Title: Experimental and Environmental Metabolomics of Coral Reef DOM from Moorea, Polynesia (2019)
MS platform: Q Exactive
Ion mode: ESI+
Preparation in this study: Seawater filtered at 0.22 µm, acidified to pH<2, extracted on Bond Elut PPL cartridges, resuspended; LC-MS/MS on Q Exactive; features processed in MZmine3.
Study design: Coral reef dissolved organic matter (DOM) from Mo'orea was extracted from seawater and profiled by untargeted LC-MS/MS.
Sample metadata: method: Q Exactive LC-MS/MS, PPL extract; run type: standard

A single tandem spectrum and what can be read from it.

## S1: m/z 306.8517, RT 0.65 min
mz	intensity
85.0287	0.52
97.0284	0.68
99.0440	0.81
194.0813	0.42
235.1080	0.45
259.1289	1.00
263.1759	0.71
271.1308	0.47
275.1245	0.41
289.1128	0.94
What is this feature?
Likely inorganic or metal-containing ion. A better scan would help confirm this.
